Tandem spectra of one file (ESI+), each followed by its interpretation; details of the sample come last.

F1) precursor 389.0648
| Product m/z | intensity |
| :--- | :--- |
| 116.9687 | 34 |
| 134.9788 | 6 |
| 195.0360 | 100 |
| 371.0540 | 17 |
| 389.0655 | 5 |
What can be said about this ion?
Possibly a dimer of the ion at 195.0360. Formula: undetermined. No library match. Elutes at 130 s.

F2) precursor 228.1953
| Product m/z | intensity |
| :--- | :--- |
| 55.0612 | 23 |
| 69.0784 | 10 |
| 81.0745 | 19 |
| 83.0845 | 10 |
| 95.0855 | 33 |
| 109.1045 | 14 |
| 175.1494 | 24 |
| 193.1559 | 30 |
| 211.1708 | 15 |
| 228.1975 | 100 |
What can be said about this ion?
Ion formula C13H26NO2+; adduct and structure open. A better scan would help confirm this. Elutes at 178 s.

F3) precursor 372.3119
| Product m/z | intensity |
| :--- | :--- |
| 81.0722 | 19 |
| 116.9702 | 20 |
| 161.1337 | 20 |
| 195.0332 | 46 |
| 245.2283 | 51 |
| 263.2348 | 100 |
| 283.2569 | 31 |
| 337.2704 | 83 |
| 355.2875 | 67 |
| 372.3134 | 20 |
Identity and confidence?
Tentative composition C21H42NO4+. A better scan would help confirm this. Elutes at 138 s.

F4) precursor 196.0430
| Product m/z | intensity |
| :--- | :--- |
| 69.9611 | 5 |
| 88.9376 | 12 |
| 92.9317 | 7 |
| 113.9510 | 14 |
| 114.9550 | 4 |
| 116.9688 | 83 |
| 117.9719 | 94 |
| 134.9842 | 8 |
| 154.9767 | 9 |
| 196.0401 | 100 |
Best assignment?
Reads as inorganic or metal-containing ion. Estimated probability 0.80. Elutes at 140 s.

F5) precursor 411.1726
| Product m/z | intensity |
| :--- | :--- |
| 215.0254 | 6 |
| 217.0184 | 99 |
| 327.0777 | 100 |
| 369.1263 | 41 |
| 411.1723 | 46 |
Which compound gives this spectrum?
Ion C24H28O4P+, likely [M+H]+ of C24H27O4P; structure open. Estimated probability 0.70. Elutes at 130 s.
Fragment ions: 411.1723 C24H28O4P+ precursor; 369.1263 C21H22O4P+ loss of C3H6; 327.0777 C18H16O4P+ loss of C6H12
Chance of each structure for C24H27O4P [M+H]+: Bis(2-isopropylphenyl) phenyl phosphate, CC(C)c1ccccc1OP(=O)(Oc1ccccc1)Oc1ccccc1C(C)C: 0.18; phenyl bis(4-propan-2-ylphenyl) phosphate, CC(C)c1ccc(OP(=O)(Oc2ccccc2)Oc2ccc(C(C)C)cc2)cc1: 0.04; [3,4-di(propan-2-yl)phenyl] diphenyl phosphate, CC(C)c1ccc(OP(=O)(Oc2ccccc2)Oc2ccccc2)cc1C(C)C: 0.03; none of these: 0.75

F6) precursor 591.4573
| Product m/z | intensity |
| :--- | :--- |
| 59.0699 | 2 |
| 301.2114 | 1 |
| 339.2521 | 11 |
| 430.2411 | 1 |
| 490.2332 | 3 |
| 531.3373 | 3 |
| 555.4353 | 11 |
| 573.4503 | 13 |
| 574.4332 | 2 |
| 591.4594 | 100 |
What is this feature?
Precursor loses NH3 to 574.4332, H2O to 573.4503. Formula: undetermined. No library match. Elutes at 139 s.

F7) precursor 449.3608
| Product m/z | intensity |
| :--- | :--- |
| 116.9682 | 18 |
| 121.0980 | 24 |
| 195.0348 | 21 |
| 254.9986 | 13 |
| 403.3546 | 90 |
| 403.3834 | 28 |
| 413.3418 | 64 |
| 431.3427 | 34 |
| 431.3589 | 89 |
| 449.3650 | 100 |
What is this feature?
Tentative composition C28H49O4+. A better scan would help confirm this. Elutes at 125 s.

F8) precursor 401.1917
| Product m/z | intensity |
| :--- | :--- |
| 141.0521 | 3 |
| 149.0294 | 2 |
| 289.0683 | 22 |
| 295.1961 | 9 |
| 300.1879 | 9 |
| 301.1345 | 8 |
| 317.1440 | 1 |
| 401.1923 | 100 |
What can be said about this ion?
Ion formula C21H30NaO6+; adduct and structure open. A better scan would help confirm this. Elutes at 135 s.

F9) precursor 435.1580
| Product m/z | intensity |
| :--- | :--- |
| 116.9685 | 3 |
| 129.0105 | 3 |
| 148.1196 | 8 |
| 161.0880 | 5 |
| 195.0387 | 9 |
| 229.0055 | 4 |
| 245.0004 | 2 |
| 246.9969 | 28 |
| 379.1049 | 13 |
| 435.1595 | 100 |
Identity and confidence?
Tentative composition C22H28O7P+. Possibly formed in the source. Elutes at 128 s.

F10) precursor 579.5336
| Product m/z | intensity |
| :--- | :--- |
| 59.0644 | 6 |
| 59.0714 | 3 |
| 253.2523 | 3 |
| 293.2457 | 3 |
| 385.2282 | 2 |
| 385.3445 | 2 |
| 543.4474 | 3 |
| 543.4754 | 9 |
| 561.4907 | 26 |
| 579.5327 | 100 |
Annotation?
Formula: undetermined. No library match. Elutes at 180 s.

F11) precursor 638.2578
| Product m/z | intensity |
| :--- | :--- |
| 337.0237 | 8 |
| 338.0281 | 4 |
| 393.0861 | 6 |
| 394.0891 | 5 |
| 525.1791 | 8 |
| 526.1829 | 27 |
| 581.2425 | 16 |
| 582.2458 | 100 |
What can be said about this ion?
Tentative formulas, best first: C34H40NO11+ (score 0.21, explains 97%). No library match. Elutes at 161 s.

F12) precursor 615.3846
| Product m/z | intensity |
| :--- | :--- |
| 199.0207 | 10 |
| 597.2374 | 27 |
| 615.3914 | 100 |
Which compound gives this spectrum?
Ion formula C34H56NaO8+; adduct and structure open. This ion alone may not settle the call. Elutes at 182 s.

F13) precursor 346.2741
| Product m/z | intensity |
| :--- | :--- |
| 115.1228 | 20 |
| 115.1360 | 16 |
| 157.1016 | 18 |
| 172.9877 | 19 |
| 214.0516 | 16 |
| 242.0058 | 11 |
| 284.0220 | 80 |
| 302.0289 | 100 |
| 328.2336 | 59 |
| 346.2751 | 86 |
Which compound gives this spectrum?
Tentative composition C22H36NO2+. Elutes at 100 s.

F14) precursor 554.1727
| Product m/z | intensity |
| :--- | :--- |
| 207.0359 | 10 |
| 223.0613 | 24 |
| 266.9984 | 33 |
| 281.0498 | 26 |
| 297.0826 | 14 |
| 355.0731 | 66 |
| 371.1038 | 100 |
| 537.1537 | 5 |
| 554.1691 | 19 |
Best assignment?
Formula: undetermined. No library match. Elutes at 179 s.

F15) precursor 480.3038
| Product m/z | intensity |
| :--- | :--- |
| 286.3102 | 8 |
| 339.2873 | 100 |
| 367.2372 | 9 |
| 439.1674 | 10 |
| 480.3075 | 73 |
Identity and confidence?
Precursor loses C2H8NO4P to 339.2873. Tentative formulas, best first: C23H43N3NaO6+ (score 0.11, explains 76%). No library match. Elutes at 105 s.

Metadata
Study organism: Homo sapiens/Rattus norvegicus
This injection: method: QTOF positive mode
Data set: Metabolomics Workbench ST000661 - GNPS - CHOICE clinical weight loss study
